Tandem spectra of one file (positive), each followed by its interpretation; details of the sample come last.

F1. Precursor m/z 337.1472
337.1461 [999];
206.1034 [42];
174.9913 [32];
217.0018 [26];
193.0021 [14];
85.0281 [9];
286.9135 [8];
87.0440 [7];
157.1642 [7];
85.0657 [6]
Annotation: By mass alone: 87.0440 C4H7O2+, 85.0657 C5H9O+, 85.0281 C4H5O2+. No confident formula. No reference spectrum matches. Eluted at 0.4 min.

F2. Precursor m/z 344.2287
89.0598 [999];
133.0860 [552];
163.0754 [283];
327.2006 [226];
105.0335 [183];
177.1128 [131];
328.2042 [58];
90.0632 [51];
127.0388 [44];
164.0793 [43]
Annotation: Likely heptaethylene glycol, OCCOCCOCCOCCOCCOCCOCCO (C14H30O8, [M+NH4]+). Class: Organooxygen compounds. Eluted at 0.4 min.
Fragment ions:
  327.2006: C14H31O8+ (NH3 lost)
  177.1128: C8H17O4+ (C6H17NO4 lost)
  163.0754: C10H11O2+ (C4H23NO6 lost)
  133.0860: C6H13O3+
  127.0388: C6H7O3+
  105.0335: C7H5O+
  89.0598: C4H9O2+
Possible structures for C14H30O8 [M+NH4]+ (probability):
  heptaethylene glycol, OCCOCCOCCOCCOCCOCCOCCO: 87%
  not listed: 13%

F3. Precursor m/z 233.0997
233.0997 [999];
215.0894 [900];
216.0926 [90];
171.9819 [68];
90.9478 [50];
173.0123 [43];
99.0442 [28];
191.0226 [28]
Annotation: Mass differences fit H2O to 215.0894. Ranked ion formulas (unconfirmed): C14H17OS+ (score 0.09, explains 27%). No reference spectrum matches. Eluted at 0.5 min.

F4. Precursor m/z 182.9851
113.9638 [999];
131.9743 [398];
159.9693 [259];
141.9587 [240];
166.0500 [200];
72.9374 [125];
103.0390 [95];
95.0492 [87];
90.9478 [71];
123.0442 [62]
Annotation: Likely inorganic or metal-containing ion. Eluted at 0.4 min.

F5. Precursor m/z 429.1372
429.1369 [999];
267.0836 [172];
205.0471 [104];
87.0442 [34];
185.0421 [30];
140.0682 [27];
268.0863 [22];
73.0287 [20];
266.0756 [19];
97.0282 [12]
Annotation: Tentatively COc1cc(C(O)C(O)CO)cc(OC)c1OC1OC(CO)C(O)C(O)C1O or a related isomer (C17H26O11, [M+Na]+). Class: Organooxygen compounds. Eluted at 0.4 min.
Fragment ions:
  429.1369: precursor
  267.0836: C11H16NaO6+ (C6H10O5 lost)
  266.0756: C11H15NaO6+•
  205.0471: C9H10NaO4+
  185.0421: C6H10NaO5+
  97.0282: C5H5O2+
  87.0442: C4H7O2+
  73.0287: C3H5O2+
Possible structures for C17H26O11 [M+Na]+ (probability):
  COc1cc(C(O)C(O)CO)cc(OC)c1OC1OC(CO)C(O)C(O)C1O: 67%
  not listed: 33%

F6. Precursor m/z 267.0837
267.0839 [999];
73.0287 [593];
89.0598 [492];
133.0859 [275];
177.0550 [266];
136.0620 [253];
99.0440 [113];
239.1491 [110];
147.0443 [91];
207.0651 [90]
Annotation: Ion formula probably C11H16NaO6+. This scan alone may not settle the call. Eluted at 0.5 min.
Fragment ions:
  267.0839: precursor
  207.0651: C11H11O4+ (H5NaO2 lost)
  177.0550: C10H9O3+ (CH7NaO3 lost)
  147.0443: C9H7O2+ (C2H9NaO4 lost)
  133.0859: C6H13O3+ (C5H3NaO3 lost)
  99.0440: C5H7O2+ (C6H9NaO4 lost)
  89.0598: C4H9O2+ (C7H7NaO4 lost)
  73.0287: C3H5O2+ (C8H11NaO4 lost)

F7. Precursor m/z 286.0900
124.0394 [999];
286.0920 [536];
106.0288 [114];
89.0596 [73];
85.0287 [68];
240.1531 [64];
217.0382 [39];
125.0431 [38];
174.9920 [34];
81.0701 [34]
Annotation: C12H16NO7+; most likely C12H15NO7 as [M+H]+. No structure assigned. Eluted at 0.4 min.
Fragment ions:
  286.0920: precursor
  124.0394: C6H6NO2+ (C6H10O5 lost)
  106.0288: C6H4NO+ (C6H12O6 lost)
  89.0596: C4H9O2+ (C8H7NO5 lost)
  85.0287: C4H5O2+

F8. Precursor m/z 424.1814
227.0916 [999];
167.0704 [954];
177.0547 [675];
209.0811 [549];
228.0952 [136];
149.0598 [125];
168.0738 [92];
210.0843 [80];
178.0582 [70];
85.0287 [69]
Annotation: Tentatively COc1cc(C(O)C(CO)OC2OC(CO)C(O)C(O)C2O)cc(OC)c1O or a related isomer (C17H26O11, [M+NH4]+). Eluted at 0.4 min.
Fragment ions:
  227.0916: C11H15O5+ (C6H15NO6 lost)
  209.0811: C11H13O4+
  177.0547: C10H9O3+
  167.0704: C9H11O3+
  149.0598: C9H9O2+
  85.0287: C4H5O2+
Possible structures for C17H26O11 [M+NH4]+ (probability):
  COc1cc(C(O)C(O)CO)cc(OC)c1OC1OC(CO)C(O)C(O)C1O: 15%
  COc1cc(C(O)C(CO)OC2OC(CO)C(O)C(O)C2O)cc(OC)c1O: 13%
  COc1cc(C(OC2OC(CO)C(O)C(O)C2O)C(O)CO)cc(OC)c1O: 12%
  COc1cc(C(O)C(O)COC2OC(CO)C(O)C(O)C2O)cc(OC)c1O: 3%
  not listed: 57%

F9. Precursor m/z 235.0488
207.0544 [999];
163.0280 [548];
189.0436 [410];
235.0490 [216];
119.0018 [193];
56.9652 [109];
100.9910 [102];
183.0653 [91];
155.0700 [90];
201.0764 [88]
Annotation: Likely metal adduct ion. Eluted at 0.4 min.

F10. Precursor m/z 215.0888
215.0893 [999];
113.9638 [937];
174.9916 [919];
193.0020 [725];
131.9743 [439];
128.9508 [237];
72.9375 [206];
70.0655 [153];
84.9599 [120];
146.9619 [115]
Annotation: By mass alone: 70.0655 C4H8N+. Possible markers: 70.0655 (proline immonium). No confident formula. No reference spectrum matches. Eluted at 0.4 min.

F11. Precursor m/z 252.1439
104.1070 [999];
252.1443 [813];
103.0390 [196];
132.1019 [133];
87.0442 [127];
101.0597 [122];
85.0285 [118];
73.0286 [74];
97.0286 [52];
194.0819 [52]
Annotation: Ion formula probably C10H22NO6+. Eluted at 0.4 min.
Fragment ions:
  252.1443: precursor
  132.1019: C6H14NO2+ (C4H8O4 lost)
  104.1070: C5H14NO+ (C5H8O5 lost)
  103.0390: C4H7O3+ (C6H15NO3 lost)
  101.0597: C5H9O2+ (C5H13NO4 lost)
  97.0286: C5H5O2+ (C5H17NO4 lost)
  87.0442: C4H7O2+ (C6H15NO4 lost)
  85.0285: C4H5O2+ (C6H17NO4 lost)
  73.0286: C3H5O2+ (C7H17NO4 lost)
Possible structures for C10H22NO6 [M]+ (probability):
  C[N+](C)(C)CCOC(=O)C(O)C(O)C(O)CO (in silico): 8%
  C[N+](C)(C)CCOC1OC(O)C(O)C(O)C1O (in silico): 3%
  not listed: 89%

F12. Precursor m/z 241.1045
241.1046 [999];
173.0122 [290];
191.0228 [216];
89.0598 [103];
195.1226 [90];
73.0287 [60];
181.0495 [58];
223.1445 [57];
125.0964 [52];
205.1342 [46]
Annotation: Ion formula probably C10H18NaO5+. Another ion of the same compound would help confirm this. Eluted at 0.5 min.

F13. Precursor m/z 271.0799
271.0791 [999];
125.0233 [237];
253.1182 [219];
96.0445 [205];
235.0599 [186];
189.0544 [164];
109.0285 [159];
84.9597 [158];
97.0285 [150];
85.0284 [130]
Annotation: Mass differences fit 2 H2O to 235.0599, C6H10O4 to 125.0233. By mass alone: 85.0284 C4H5O2+. No confident formula. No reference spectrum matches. Eluted at 0.4 min.

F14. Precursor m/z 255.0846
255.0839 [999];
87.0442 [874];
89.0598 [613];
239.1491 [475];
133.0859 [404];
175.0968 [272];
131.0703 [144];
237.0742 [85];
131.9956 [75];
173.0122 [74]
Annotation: C10H16NaO6+; most likely C10H16O6 as [M+Na]+. No structure assigned. This scan alone may not settle the call. Eluted at 0.5 min.
Fragment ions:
  255.0839: precursor
  237.0742: C10H14NaO5+ (H2O lost)
  175.0968: C8H15O4+ (C2HNaO2 lost)
  133.0859: C6H13O3+ (C4H3NaO3 lost)
  131.0703: C6H11O3+ (C4H5NaO3 lost)
  89.0598: C4H9O2+ (C6H7NaO4 lost)
  87.0442: C4H7O2+ (C6H9NaO4 lost)

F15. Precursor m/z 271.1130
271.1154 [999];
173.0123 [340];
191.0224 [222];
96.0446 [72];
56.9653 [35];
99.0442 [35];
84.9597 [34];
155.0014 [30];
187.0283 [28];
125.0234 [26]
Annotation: No confident formula. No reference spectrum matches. Eluted at 0.5 min.

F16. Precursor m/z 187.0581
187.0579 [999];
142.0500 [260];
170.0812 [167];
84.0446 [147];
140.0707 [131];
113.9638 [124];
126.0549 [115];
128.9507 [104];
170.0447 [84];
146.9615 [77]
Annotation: Ion formula probably C6H12NaO5+. This spectrum alone may not be enough to confirm it. Eluted at 0.4 min.

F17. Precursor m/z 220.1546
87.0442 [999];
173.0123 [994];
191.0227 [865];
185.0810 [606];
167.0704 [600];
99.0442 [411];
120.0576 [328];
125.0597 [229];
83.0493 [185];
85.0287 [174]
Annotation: Ion formula probably C10H22NO4+. This scan alone may not settle the call. Eluted at 0.5 min.

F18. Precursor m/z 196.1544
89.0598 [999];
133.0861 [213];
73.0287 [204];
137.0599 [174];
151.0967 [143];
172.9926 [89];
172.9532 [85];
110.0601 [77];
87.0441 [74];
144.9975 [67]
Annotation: Ion formula probably C8H22NO4+. Eluted at 0.4 min.
Fragment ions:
  151.0967: C6H15O4+ (C2H7N lost)
  133.0861: C6H13O3+ (C2H9NO lost)
  89.0598: C4H9O2+ (C4H13NO2 lost)
  87.0441: C4H7O2+ (C4H15NO2 lost)
  73.0287: C3H5O2+ (C5H17NO2 lost)
Possible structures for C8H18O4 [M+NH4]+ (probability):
  2-[2-(2-Ethoxyethoxy)ethoxy]ethanol, CCOCCOCCOCCO: 21%
  not listed: 79%

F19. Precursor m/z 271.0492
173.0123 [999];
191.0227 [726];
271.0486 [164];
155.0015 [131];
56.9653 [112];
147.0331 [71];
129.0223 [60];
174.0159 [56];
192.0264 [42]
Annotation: Likely metal adduct ion. Eluted at 0.5 min.

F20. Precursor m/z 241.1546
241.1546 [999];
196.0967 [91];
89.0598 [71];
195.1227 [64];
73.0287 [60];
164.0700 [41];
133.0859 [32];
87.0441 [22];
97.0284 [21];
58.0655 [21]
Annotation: Ion formula probably C12H21N2O3+. Eluted at 0.4 min.
Fragment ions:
  241.1546: precursor
  196.0967: C10H14NO3+ (C2H7N lost)
  164.0700: C9H10NO2+ (C3H11NO lost)
  97.0284: C5H5O2+ (C7H16N2O lost)
  87.0441: C4H7O2+ (C8H14N2O lost)
  73.0287: C3H5O2+ (C9H16N2O lost)
  58.0655: C3H8N+ (C9H13NO3 lost)

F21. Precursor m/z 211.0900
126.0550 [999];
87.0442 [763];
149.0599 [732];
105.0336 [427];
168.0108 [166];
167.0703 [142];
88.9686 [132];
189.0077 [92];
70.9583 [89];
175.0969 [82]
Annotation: No confident formula. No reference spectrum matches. Eluted at 0.5 min.

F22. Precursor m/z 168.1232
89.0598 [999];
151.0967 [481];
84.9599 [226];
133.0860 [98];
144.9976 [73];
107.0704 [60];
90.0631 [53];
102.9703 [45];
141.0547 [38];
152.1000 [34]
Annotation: Likely Triethylene glycol, OCCOCCOCCO (C6H14O4, [M+NH4]+). Class: Organooxygen compounds. Eluted at 0.4 min.
Fragment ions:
  151.0967: C6H15O4+ (NH3 lost)
  133.0860: C6H13O3+ (H2O + NH3 lost)
  107.0704: C4H11O3+ (C2H7NO lost)
  89.0598: C4H9O2+ (C2H9NO2 lost)
Possible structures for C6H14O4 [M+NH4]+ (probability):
  Triethylene glycol, OCCOCCOCCO: 80%
  not listed: 20%

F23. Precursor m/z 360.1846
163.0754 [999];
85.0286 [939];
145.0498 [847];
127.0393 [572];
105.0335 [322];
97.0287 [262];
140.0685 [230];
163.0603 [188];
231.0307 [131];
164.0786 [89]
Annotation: Ion formula probably C16H27N2O7+. The selected precursor is its M+1 isotope peak. Eluted at 0.5 min.

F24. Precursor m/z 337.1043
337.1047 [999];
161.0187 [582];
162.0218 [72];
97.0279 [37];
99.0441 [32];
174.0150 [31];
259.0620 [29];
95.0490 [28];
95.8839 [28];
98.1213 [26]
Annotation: Ion formula probably C18H18NaO5+. This scan alone may not settle the call. Eluted at 0.5 min.

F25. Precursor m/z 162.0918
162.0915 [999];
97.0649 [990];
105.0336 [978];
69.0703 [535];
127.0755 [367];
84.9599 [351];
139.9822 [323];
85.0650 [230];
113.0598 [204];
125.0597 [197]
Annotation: C10H12NO+; most likely C10H11NO as [M+H]+. No structure assigned. Eluted at 0.5 min.
Fragment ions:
  162.0915: precursor
  105.0336: C7H5O+ (C3H7N lost)
  97.0649: C6H9O+ (C4H3N lost)
  85.0650: C5H9O+ (C5H3N lost)
  69.0703: C5H9+ (C5H3NO lost)

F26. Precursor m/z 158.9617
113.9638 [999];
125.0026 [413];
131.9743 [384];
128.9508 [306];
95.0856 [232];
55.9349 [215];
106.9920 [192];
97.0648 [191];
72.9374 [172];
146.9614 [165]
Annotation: Likely inorganic or metal-containing ion. Eluted at 0.5 min.

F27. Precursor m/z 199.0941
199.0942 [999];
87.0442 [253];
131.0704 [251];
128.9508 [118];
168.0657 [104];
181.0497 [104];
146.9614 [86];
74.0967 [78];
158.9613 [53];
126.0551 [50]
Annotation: Ion formula probably C8H16NaO4+. This scan alone may not settle the call. Eluted at 0.5 min.

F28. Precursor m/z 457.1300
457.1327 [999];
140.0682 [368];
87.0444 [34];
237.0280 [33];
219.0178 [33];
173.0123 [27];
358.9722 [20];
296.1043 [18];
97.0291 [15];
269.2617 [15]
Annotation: Ion formula probably C18H26NaO12+. Another ion of the same compound would help confirm this. Eluted at 0.5 min.

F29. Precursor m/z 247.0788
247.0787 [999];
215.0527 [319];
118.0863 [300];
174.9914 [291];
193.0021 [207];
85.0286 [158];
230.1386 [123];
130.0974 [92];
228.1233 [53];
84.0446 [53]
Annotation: Mass differences fit CH4O to 215.0527. By mass alone: 85.0286 C4H5O2+, 84.0446 C4H6NO+. Possible markers: 84.0446 (glutamate or glutamine fragment). No confident formula. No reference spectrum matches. Eluted at 0.4 min.

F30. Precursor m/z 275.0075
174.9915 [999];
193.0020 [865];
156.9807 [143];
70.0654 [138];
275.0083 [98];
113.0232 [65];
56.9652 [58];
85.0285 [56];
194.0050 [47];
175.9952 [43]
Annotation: Likely metal adduct ion. Eluted at 0.4 min.

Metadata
Organism: Homo sapiens
Acquired on: Q Exactive
Time: day 4
Extract: ethanol-water (9:1)
Method: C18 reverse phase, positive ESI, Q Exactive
